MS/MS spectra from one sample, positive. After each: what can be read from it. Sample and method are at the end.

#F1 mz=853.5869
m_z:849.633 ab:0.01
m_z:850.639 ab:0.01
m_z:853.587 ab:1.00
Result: Tentative composition C42H86NaO15+. Another ion of the same compound would help confirm this. Observed at 7.0 min.

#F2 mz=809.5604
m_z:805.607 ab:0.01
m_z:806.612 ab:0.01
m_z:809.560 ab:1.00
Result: Tentative composition C40H82NaO14+. Another ion of the same compound would help confirm this. Observed at 7.0 min.

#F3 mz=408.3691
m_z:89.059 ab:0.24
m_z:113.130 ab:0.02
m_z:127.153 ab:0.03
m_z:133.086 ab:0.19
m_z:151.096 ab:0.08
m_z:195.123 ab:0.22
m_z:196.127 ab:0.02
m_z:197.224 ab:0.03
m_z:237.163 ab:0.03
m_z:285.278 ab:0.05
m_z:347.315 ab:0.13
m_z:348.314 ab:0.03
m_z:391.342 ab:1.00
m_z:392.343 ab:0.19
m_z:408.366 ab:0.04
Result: [M+NH4]+ of C22H46O5; a weak lead is 2-[2-[2-(2-tetradecoxyethoxy)ethoxy]ethoxy]ethanol, CCCCCCCCCCCCCCOCCOCCOCCOCCO or something close to it. Class: Organooxygen compounds. Observed at 7.2 min.
Fragment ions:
  151.096: C6H15O4+
  347.315: C20H43O4+
  391.342: C22H47O5+
Chance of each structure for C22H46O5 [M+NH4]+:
  2-[2-[2-(2-tetradecoxyethoxy)ethoxy]ethoxy]ethanol, CCCCCCCCCCCCCCOCCOCCOCCOCCO (0.62)
  none of these (0.38)

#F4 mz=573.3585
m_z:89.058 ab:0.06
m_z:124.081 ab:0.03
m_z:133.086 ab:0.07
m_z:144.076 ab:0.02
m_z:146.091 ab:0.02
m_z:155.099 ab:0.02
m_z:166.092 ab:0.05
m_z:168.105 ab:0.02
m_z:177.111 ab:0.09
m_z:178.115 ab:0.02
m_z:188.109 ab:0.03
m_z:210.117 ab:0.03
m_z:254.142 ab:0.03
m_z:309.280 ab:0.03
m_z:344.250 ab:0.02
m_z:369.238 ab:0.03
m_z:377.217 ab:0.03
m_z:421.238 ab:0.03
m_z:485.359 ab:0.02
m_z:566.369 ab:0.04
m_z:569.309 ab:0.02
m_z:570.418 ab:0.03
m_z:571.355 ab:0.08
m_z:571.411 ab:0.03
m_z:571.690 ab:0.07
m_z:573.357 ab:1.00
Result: Small ions: 146.091 C5H12N3O2+, 144.076 C5H10N3O2+, 133.086 C6H13O3+. Commonly read as 133.086 (polyethylene glycol unit), though other structures fit. No confident formula. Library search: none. Observed at 7.3 min.

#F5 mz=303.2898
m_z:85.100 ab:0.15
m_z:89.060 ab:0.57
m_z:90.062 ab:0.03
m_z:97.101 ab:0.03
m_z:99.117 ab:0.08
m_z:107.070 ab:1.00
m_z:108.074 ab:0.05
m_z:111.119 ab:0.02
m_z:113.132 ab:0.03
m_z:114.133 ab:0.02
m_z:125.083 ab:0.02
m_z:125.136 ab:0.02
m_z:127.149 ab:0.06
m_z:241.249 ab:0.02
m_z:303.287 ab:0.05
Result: [M+H]+ of C18H38O3; a weak lead is 2-(2-tetradecoxyethoxy)ethanol, CCCCCCCCCCCCCCOCCOCCO or something close to it. Observed at 7.2 min.
Fragment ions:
  99.117: C7H15+
  107.070: C4H11O3+
  303.287: C18H39O3+ precursor
Chance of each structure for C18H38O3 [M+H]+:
  2-(2-tetradecoxyethoxy)ethanol, CCCCCCCCCCCCCCOCCOCCO (0.52)
  none of these (0.48)

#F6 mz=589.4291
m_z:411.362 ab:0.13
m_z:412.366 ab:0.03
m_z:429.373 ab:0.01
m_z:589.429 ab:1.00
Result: Tentative composition C30H62NaO9+. Another ion of the same compound would help confirm this. Observed at 7.0 min.

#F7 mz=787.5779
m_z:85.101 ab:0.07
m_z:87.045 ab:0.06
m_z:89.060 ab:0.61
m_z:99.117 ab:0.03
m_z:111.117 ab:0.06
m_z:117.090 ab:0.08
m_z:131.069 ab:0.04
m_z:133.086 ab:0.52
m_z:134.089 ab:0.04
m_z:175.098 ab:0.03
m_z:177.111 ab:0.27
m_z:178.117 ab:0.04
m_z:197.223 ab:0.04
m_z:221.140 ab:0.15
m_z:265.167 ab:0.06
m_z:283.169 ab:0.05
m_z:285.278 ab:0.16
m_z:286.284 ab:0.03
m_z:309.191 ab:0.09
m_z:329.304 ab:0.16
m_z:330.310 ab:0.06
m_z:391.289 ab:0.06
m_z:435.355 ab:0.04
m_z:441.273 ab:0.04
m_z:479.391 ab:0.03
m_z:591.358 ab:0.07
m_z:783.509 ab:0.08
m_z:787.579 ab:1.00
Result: Likely formula C40H82O14 ([M+H]+, ion C40H83O14+). Class: Organooxygen compounds. Observed at 7.0 min.
Fragment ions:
  85.101: C6H13+
  89.060: C4H9O2+
  99.117: C7H15+
  111.117: C8H15+
  117.090: C6H13O2+
  133.086: C6H13O3+
  283.169: C19H23O2+
  285.278: C18H37O2+
  309.191: C14H29O7+
  329.304: C20H41O3+
  479.391: C26H55O7+
  591.358: C26H55O14+
  787.579: C40H83O14+ precursor
Chance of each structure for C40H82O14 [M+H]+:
  CCCCCCCCCCCCCCOCCOCCOCCOCCOCCOCCOCCOCCOCCOCCOCCOCCOCCO (0.35)
  none of these (0.65)

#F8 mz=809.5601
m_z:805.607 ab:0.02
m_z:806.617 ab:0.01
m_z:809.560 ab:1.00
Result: Tentative composition C40H82NaO14+. Another ion of the same compound would help confirm this. Observed at 7.0 min.

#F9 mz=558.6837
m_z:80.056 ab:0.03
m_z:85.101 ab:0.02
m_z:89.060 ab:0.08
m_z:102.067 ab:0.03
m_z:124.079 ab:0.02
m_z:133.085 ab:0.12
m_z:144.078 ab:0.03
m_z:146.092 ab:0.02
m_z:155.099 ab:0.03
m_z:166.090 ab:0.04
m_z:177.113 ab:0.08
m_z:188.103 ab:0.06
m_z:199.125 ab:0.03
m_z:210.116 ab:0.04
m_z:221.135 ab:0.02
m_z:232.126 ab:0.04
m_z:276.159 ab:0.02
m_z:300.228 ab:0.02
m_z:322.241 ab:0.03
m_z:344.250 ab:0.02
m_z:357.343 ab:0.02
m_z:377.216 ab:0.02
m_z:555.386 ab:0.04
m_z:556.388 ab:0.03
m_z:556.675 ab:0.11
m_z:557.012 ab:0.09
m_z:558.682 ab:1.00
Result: Small ions: 146.092 C5H12N3O2+, 89.060 C4H9O2+, 85.101 C6H13+. Commonly read as 89.060 (polyethylene glycol unit), though other structures fit. No confident formula. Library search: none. Observed at 7.3 min.

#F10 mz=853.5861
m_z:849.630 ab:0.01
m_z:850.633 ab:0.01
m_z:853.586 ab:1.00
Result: Tentative composition C42H86NaO15+. Another ion of the same compound would help confirm this. Observed at 7.0 min.

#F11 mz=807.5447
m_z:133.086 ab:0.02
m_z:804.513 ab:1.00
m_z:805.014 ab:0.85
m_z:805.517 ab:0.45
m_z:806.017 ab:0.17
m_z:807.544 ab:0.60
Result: Tentative composition C40H80NaO14+. Another ion of the same compound would help confirm this. Observed at 7.3 min.

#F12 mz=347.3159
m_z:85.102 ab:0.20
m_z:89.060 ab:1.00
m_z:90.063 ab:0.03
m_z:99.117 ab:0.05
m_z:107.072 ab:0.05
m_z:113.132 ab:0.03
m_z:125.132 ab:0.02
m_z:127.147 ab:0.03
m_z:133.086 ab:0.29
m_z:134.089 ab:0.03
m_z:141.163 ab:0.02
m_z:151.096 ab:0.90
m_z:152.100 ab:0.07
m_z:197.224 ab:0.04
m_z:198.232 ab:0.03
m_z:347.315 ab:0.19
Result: [M+H]+ of C20H42O4; probably 2-[2-(2-tetradecoxyethoxy)ethoxy]ethanol, CCCCCCCCCCCCCCOCCOCCOCCO or a near isomer. Class: Organooxygen compounds. Observed at 7.2 min.
Fragment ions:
  85.102: C6H13+
  99.117: C7H15+
  151.096: C6H15O4+
  347.315: C20H43O4+ precursor
Chance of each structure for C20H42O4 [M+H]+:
  2-[2-(2-tetradecoxyethoxy)ethoxy]ethanol, CCCCCCCCCCCCCCOCCOCCOCCO (0.73)
  none of these (0.27)

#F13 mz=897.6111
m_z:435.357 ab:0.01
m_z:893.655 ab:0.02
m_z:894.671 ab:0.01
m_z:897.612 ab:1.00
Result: Tentative composition C44H90NaO16+. Another ion of the same compound would help confirm this. Observed at 7.0 min.

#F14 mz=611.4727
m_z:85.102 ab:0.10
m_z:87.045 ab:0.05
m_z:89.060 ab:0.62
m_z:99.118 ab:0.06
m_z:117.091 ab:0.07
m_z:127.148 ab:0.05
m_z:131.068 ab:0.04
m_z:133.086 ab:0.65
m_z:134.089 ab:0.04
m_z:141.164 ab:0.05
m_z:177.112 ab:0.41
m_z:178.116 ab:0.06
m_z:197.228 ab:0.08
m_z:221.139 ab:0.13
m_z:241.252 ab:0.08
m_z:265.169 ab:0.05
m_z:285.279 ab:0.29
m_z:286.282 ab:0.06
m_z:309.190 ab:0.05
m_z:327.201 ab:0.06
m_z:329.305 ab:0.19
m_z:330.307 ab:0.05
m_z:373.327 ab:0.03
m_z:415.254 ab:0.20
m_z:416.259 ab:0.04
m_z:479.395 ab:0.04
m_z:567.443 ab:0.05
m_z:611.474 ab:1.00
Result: [M+H]+ of C32H66O10; probably CCCCCCCCCCCCCCOCCOCCOCCOCCOCCOCCOCCOCCOCCO or a near isomer. Class: Organooxygen compounds. Observed at 7.1 min.
Fragment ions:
  85.102: C6H13+
  87.045: C4H7O2+
  89.060: C4H9O2+
  99.118: C7H15+
  117.091: C6H13O2+
  127.148: C9H19+
  133.086: C6H13O3+
  141.164: C10H21+
  177.112: C8H17O4+
  241.252: C16H33O+
  285.279: C18H37O2+
  309.190: C14H29O7+
  327.201: C14H31O8+
  329.305: C20H41O3+
  415.254: C18H39O10+
  479.395: C26H55O7+
  611.474: C32H67O10+ precursor
Chance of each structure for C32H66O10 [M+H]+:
  CCCCCCCCCCCCCCOCCOCCOCCOCCOCCOCCOCCOCCOCCO (0.72)
  none of these (0.28)

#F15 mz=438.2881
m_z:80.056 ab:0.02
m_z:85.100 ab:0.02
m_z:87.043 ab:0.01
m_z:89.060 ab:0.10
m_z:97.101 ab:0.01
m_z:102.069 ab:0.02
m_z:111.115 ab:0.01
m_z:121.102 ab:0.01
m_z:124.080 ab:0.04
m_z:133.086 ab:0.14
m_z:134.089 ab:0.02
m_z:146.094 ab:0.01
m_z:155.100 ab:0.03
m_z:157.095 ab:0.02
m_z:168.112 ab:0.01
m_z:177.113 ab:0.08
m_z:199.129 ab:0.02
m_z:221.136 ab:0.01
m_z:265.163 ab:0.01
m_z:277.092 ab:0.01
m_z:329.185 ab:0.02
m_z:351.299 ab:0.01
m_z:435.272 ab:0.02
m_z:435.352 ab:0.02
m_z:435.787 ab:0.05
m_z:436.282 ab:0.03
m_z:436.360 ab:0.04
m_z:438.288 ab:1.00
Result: Small ions: 168.112 C8H14N3O+, 133.086 C6H13O3+, 97.101 C7H13+. Commonly read as 133.086 (polyethylene glycol unit), though other structures fit. No confident formula. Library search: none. Observed at 7.0 min.

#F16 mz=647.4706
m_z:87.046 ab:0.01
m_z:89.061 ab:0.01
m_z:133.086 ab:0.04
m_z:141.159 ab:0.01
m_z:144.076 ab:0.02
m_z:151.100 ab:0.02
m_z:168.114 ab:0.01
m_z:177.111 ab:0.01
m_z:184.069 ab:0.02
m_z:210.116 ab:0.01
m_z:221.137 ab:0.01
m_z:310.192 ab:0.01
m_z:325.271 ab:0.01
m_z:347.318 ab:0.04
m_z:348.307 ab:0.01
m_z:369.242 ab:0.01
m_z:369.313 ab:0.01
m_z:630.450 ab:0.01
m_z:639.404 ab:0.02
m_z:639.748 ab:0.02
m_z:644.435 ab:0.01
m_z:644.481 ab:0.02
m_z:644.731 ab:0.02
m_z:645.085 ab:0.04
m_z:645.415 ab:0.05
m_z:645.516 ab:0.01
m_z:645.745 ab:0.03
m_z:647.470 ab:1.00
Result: Small ions: 144.076 C5H10N3O2+, 133.086 C6H13O3+. Commonly read as 133.086 (polyethylene glycol unit), though other structures fit. No confident formula. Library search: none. Observed at 7.2 min.

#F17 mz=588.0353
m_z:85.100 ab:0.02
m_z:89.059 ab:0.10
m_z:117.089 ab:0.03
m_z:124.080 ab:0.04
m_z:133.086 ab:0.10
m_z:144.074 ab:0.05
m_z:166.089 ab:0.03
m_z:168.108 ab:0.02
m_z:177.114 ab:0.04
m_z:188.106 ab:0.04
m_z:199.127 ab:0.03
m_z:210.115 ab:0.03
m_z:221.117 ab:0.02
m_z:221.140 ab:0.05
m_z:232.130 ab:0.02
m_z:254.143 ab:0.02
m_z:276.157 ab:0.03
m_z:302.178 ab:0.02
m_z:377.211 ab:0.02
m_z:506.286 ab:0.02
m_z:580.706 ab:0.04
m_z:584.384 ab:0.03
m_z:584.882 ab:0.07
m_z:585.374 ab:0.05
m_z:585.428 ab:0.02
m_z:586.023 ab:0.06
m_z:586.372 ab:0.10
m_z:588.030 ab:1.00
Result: Small ions: 133.086 C6H13O3+, 89.059 C4H9O2+. Commonly read as 133.086 (polyethylene glycol unit), 89.059 (polyethylene glycol unit), though other structures fit. No confident formula. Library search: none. Observed at 7.2 min.

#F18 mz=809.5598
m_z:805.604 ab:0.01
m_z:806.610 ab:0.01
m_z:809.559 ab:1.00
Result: Tentative composition C40H82NaO14+. Another ion of the same compound would help confirm this. Observed at 7.0 min.

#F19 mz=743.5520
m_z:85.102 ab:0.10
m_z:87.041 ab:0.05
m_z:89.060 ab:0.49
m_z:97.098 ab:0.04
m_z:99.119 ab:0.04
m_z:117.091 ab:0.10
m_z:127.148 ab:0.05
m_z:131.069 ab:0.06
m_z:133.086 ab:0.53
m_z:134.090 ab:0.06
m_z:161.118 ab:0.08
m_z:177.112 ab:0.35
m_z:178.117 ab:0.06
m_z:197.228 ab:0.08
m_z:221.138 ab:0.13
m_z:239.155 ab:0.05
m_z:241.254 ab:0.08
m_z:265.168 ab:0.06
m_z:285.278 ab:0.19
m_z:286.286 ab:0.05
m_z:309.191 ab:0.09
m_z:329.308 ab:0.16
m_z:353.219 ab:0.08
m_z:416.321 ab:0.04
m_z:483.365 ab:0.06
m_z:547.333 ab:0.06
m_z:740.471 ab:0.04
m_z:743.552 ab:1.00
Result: Likely formula C38H78O13 ([M+H]+, ion C38H79O13+). Class: Organooxygen compounds. Observed at 7.0 min.
Fragment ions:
  85.102: C6H13+
  89.060: C4H9O2+
  117.091: C6H13O2+
  127.148: C9H19+
  131.069: C6H11O3+
  133.086: C6H13O3+
  177.112: C8H17O4+
  221.138: C10H21O5+
  285.278: C18H37O2+
  309.191: C14H29O7+
  547.333: C24H51O13+
  743.552: C38H79O13+ precursor
Chance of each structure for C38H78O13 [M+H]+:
  CCCCCCCCCCCCCCOCCOCCOCCOCCOCCOCCOCCOCCOCCOCCOCCOCCO (0.46)
  none of these (0.54)
